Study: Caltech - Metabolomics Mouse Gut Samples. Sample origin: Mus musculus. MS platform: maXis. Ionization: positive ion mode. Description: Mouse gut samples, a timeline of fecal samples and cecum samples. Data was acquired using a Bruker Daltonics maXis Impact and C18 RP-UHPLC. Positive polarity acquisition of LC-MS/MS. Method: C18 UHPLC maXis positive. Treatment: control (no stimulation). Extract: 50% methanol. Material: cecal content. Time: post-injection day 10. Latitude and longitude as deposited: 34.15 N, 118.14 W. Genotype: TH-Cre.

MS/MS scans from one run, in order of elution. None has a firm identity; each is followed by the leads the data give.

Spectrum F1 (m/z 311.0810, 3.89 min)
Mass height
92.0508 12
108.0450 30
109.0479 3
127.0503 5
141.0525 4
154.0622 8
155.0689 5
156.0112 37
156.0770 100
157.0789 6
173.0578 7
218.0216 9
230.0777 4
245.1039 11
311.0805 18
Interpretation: Likely Sulfadimethoxine, COc1cc(NS(=O)(=O)c2ccc(N)cc2)nc(OC)n1 (C12H14N4O4S, [M+H]+). Class: Benzene and substituted derivatives. Confidence 0.79.
Structure candidates for C12H14N4O4S [M+H]+, most likely first: 0.79 Sulfadimethoxine, COc1cc(NS(=O)(=O)c2ccc(N)cc2)nc(OC)n1; 0.09 sulphamoprine, COc1cc(OC)nc(NS(=O)(=O)c2ccc(N)cc2)n1; 0.05 Sulfadoxine, COc1ncnc(NS(=O)(=O)c2ccc(N)cc2)c1OC; 0.07 none of these
Peaks: 311.0805 precursor; 245.1039 C12H13N4O2+ loss of H2O2S; 156.0770 C6H10N3O2+ (*Nc1cc(OC)nc(OC)n1); 156.0112 C6H6NO2S+ (*S(=O)(=O)c1ccc(N)cc1); 154.0622 C6H8N3O2+ (*Nc1cc(OC)nc(OC)n1); 127.0503 C5H7N2O2+ loss of C7H8N2O2S; 108.0450 C6H6NO+; 92.0508 C6H6N+ (*c1ccc(N)cc1)

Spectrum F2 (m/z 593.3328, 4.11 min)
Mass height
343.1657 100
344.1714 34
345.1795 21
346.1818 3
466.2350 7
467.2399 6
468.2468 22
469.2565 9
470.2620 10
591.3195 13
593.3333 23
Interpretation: C33H45N4O6+; most likely C33H44N4O6 as [M+H]+. No structure assigned. Class: Tetrapyrroles and derivatives. Confidence 0.88.
Structure candidates for C33H44N4O6 [M+H]+, most likely first: 0.12 CCC1=C(C)C(=O)NC1CC1=NC(=Cc2[nH]c(CC3NC(=O)C(CC)C3C)c(C)c2CCC(=O)O)C(CCC(=O)O)=C1C (in silico); 0.04 CCC=C(C)C(Cc1[nH]c(C=C2N=C(CC3NC(=O)C(C)=C3CC)C(C)=C2CCC(=O)O)c(CCC(=O)O)c1C)NC=O; 0.84 none of these
Peaks: 593.3333 precursor; 469.2565 C28H37O6+ loss of C5H8N4; 468.2468 C26H34N3O5+ loss of C7H11NO; 466.2350 C26H32N3O5+ loss of C7H13NO; 343.1657 C19H23N2O4+

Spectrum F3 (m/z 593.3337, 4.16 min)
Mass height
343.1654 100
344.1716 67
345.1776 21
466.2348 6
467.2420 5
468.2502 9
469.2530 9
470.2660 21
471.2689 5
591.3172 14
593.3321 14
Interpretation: C33H45N4O6+; most likely C33H44N4O6 as [M+H]+. No structure assigned. Class: Tetrapyrroles and derivatives. Confidence 0.88.
Structure candidates for C33H44N4O6 [M+H]+, most likely first: 0.12 CCC1=C(C)C(=O)NC1CC1=NC(=Cc2[nH]c(CC3NC(=O)C(CC)C3C)c(C)c2CCC(=O)O)C(CCC(=O)O)=C1C (in silico); 0.04 CCC=C(C)C(Cc1[nH]c(C=C2N=C(CC3NC(=O)C(C)=C3CC)C(C)=C2CCC(=O)O)c(CCC(=O)O)c1C)NC=O; 0.84 none of these
Peaks: 593.3321 precursor; 470.2660 C26H36N3O5+ loss of C7H9NO; 468.2502 C26H34N3O5+ loss of C7H11NO; 467.2420 C28H35O6+ loss of C5H10N4; 466.2348 C26H32N3O5+ loss of C7H13NO; 343.1654 C19H23N2O4+

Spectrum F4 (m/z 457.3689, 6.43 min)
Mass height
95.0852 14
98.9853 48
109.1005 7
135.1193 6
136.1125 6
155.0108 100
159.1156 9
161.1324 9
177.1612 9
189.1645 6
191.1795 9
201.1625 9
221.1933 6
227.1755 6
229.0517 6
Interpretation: Ion formula probably C30H49O3+. Much of the strong signal is not assigned to this ion.

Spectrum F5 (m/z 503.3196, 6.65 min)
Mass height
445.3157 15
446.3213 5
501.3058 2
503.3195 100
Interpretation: Ion formula probably C24H48NaO9+. Confidence 0.59.
Structure candidates for C24H48O9 [M+Na]+, most likely first: 0.43 CCCCCCCCCCOCCOCCOCCOCCOCCOCCOCC(=O)O; 0.57 none of these

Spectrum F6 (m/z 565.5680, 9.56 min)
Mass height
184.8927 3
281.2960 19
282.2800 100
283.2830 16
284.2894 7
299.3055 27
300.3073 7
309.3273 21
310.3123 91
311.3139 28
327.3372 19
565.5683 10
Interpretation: [M+H]+ of C36H72N2O2; probably N-[2-(hexadecanoylamino)ethyl]octadecanamide, CCCCCCCCCCCCCCCCCC(=O)NCCNC(=O)CCCCCCCCCCCCCCC or a near isomer. Class: Fatty Acyls. Confidence 0.73.
Structure candidates for C36H72N2O2 [M+H]+, most likely first: 0.73 N-[2-(hexadecanoylamino)ethyl]octadecanamide, CCCCCCCCCCCCCCCCCC(=O)NCCNC(=O)CCCCCCCCCCCCCCC; 0.27 none of these
Peaks: 565.5683 precursor; 327.3372 C20H43N2O+; 310.3123 C20H40NO+; 309.3273 C20H41N2+; 299.3055 C18H39N2O+; 282.2800 C18H36NO+; 281.2960 C18H37N2+

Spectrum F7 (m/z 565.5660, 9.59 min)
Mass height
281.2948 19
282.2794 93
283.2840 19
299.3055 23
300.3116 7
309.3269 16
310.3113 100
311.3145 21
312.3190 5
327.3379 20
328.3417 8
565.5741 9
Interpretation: [M+H]+ of C36H72N2O2; probably N-[2-(hexadecanoylamino)ethyl]octadecanamide, CCCCCCCCCCCCCCCCCC(=O)NCCNC(=O)CCCCCCCCCCCCCCC or a near isomer. Class: Fatty Acyls. Confidence 0.73.
Structure candidates for C36H72N2O2 [M+H]+, most likely first: 0.73 N-[2-(hexadecanoylamino)ethyl]octadecanamide, CCCCCCCCCCCCCCCCCC(=O)NCCNC(=O)CCCCCCCCCCCCCCC; 0.27 none of these
Peaks: 565.5741 precursor; 327.3379 C20H43N2O+; 310.3113 C20H40NO+; 309.3269 C20H41N2+; 299.3055 C18H39N2O+; 282.2794 C18H36NO+; 281.2948 C18H37N2+

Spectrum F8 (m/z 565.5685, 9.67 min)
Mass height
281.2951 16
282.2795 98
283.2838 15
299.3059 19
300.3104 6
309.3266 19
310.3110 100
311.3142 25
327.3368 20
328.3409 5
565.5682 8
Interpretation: [M+H]+ of C36H72N2O2; probably N-[2-(hexadecanoylamino)ethyl]octadecanamide, CCCCCCCCCCCCCCCCCC(=O)NCCNC(=O)CCCCCCCCCCCCCCC or a near isomer. Class: Fatty Acyls. Confidence 0.73.
Structure candidates for C36H72N2O2 [M+H]+, most likely first: 0.73 N-[2-(hexadecanoylamino)ethyl]octadecanamide, CCCCCCCCCCCCCCCCCC(=O)NCCNC(=O)CCCCCCCCCCCCCCC; 0.27 none of these
Peaks: 565.5682 precursor; 327.3368 C20H43N2O+; 310.3110 C20H40NO+; 309.3266 C20H41N2+; 299.3059 C18H39N2O+; 282.2795 C18H36NO+; 281.2951 C18H37N2+

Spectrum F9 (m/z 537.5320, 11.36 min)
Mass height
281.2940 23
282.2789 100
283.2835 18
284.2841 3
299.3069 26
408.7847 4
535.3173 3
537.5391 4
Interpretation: Tentatively N-[2-(hexadecanoylamino)ethyl]hexadecanamide, CCCCCCCCCCCCCCCC(=O)NCCNC(=O)CCCCCCCCCCCCCCC or a related isomer (C34H68N2O2, [M+H]+). Class: Fatty Acyls. Confidence 0.68.
Structure candidates for C34H68N2O2 [M+H]+, most likely first: 0.68 N-[2-(hexadecanoylamino)ethyl]hexadecanamide, CCCCCCCCCCCCCCCC(=O)NCCNC(=O)CCCCCCCCCCCCCCC; 0.32 none of these
Peaks: 537.5391 precursor; 299.3069 C18H39N2O+; 282.2789 C18H36NO+; 281.2940 C18H37N2+

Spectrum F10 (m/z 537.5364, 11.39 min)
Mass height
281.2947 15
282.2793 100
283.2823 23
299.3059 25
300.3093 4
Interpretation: Tentatively N-[2-(hexadecanoylamino)ethyl]hexadecanamide, CCCCCCCCCCCCCCCC(=O)NCCNC(=O)CCCCCCCCCCCCCCC or a related isomer (C34H68N2O2, [M+H]+). Class: Fatty Acyls. Confidence 0.68.
Structure candidates for C34H68N2O2 [M+H]+, most likely first: 0.68 N-[2-(hexadecanoylamino)ethyl]hexadecanamide, CCCCCCCCCCCCCCCC(=O)NCCNC(=O)CCCCCCCCCCCCCCC; 0.32 none of these
Peaks: 299.3059 C18H39N2O+; 282.2793 C18H36NO+; 281.2947 C18H37N2+

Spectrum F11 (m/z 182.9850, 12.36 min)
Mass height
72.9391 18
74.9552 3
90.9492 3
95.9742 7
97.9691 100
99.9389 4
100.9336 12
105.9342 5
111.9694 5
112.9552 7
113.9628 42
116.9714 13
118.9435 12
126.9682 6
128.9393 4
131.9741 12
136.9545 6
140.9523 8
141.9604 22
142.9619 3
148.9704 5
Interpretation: Likely inorganic or metal-containing ion. Confidence 0.80.
